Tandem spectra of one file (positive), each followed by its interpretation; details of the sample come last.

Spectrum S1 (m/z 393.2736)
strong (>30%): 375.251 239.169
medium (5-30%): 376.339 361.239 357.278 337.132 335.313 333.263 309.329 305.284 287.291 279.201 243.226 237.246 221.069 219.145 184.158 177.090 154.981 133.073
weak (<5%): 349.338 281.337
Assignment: Ion formula C20H38N2NaO4+; adduct and structure open. This ion alone may not settle the call. Retention 6.9 min.

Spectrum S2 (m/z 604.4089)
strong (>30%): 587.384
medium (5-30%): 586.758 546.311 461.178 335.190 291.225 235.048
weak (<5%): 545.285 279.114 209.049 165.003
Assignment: Ion formula probably C31H58NO10+. This scan alone may not settle the call. Retention 7.0 min.

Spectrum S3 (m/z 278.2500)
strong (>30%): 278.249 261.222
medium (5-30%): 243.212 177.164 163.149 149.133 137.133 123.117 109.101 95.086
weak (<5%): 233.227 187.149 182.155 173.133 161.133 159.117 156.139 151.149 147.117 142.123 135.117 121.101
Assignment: Fragments with one fitting formula: 163.149 C12H19+, 149.133 C11H17+, 137.133 C10H17+, 135.117 C10H15+, 123.117 C9H15+, 109.101 C8H13+. No confident formula. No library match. Retention 7.2 min.

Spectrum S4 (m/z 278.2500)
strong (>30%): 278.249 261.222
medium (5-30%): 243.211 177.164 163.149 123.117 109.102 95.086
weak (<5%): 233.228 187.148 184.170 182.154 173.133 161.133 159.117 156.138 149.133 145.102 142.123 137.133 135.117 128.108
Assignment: Fragments with one fitting formula: 163.149 C12H19+, 149.133 C11H17+, 137.133 C10H17+, 135.117 C10H15+, 123.117 C9H15+, 109.102 C8H13+. No confident formula. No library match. Retention 7.7 min.

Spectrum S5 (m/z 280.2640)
strong (>30%): 280.264 [C18H34NO+ precursor] 263.238 [C18H31O+ (NH3 lost)] 245.227 [C18H29+ (H2O + NH3 lost)]
medium (5-30%): 179.180 [C13H23+] 175.149 165.164 [C12H21+] 163.149 [C12H19+] 161.133 151.149 [C11H19+] 149.133 [C11H17+] 147.117 [C11H15+] 142.123 [C8H16NO+] 137.133 [C10H17+] 135.117 [C10H15+] 133.102 [C10H13+] 128.107 [C7H14NO+] 123.117 [C9H15+] 121.101 [C9H13+] 114.092 [C6H12NO+] 109.101 [C8H13+] 97.101 [C7H13+] 95.086 [C7H11+]
Assignment: A weak lead: FA 18:2 amide, C18H33NO, [M+H]+. Retention 8.3 min.

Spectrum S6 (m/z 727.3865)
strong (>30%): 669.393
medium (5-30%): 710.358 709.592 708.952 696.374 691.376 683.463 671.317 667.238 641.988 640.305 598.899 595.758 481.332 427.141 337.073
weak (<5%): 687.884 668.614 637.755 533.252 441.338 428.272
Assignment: Ranked ion formulas (unconfirmed): C45H51N4O5+ (39% of fragment height). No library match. Retention 8.7 min.

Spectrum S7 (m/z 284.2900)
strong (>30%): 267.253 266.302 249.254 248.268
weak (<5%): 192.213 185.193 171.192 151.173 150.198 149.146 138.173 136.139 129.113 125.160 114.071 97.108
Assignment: Neutral losses: H2O + NH3 to 249.254, 2 H2O to 248.268. No confident formula. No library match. Retention 9.5 min.

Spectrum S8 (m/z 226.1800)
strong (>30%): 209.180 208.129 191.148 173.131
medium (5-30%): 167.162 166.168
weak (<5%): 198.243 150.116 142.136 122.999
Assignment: Ion formula probably C13H24NO2+. This scan alone may not settle the call. Some main peaks are unassigned, so the spectrum may be mixed. Retention 9.8 min.

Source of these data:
Instrument: LTQ Velos ETD
Run type: pooled QC
Method: LC-MS/MS lipidomics, positive mode
Project: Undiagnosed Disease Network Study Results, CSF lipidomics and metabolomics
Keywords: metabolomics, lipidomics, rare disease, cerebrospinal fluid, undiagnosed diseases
